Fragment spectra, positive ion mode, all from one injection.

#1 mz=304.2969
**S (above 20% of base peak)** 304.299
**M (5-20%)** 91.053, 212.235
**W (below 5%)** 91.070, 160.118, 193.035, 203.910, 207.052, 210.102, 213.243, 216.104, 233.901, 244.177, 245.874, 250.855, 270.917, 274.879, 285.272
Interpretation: Ion formula C21H38N+; adduct and structure open. A better scan would help confirm this. Estimated probability 0.96. Eluted at 5.7 min.
Peaks:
  91.053: C7H7+
  212.235: C14H30N+ (C7H8 lost)
  304.299: precursor

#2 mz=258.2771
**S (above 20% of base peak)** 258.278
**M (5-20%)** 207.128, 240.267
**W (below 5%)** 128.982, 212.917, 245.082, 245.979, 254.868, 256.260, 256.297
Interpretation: Ion formula probably C16H36NO+. A better scan would help confirm this. Eluted at 5.7 min.

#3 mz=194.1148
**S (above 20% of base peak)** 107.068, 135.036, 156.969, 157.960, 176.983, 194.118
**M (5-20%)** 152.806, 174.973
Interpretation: Reads as inorganic or metal-containing ion. A better scan would help confirm this. Estimated probability 0.71. Eluted at 5.8 min.

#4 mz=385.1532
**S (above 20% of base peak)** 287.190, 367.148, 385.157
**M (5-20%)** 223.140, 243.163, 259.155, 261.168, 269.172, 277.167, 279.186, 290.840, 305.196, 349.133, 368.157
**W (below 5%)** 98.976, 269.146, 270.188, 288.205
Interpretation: Neutral losses: 2 H2O to 349.133, SO3 to 305.196. Formula: undetermined. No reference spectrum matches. Eluted at 5.8 min.

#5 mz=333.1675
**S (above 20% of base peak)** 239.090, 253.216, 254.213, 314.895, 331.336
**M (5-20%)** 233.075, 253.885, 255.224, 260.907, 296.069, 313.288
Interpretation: Ion formula probably C14H30NaO5S+. A better scan would help confirm this. Some main peaks are unassigned, so the spectrum may be mixed. Eluted at 5.9 min.

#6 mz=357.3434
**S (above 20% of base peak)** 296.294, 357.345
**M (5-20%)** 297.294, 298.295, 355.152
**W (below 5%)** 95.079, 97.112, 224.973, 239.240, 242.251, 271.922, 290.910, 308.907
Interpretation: C21H45N2O2+; most likely C21H44N2O2 as [M+H]+. No structure assigned. A better scan would help confirm this. Estimated probability 0.80. Eluted at 5.9 min.
Peaks:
  296.294: C19H38NO+ (C2H7NO lost)
  297.294: C18H37N2O+ (C3H8O lost)
  357.345: precursor
Structure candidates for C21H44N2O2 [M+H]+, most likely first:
  3-(hexadecanoylamino)-N,N-dimethylpropan-1-amine oxide, CCCCCCCCCCCCCCCC(=O)NCCC[N+](C)(C)[O-] (0.44)
  none of these (0.56)

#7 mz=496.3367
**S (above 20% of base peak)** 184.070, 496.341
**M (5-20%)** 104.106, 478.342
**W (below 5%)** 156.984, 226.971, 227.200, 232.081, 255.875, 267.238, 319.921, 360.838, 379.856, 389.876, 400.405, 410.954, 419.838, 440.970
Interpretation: Ion formula probably C24H51NO7P+. Eluted at 5.9 min.

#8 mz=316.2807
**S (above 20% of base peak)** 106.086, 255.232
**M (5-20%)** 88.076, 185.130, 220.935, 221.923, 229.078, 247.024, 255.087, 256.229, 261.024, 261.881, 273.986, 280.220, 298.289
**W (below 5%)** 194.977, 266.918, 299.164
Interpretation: Fragments with one fitting formula: 106.086 C4H12NO2+, 88.076 C4H10NO+. Formula: undetermined. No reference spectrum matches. Eluted at 5.9 min.

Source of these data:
Species: Homo sapiens
MS platform: maXis
Method: C18 reverse phase, ESI positive, maXis
Material: facial skin swab
Clinical group: healthy
Extract: ethanol-water 1:1
Study: Shiseido skin samples
Repository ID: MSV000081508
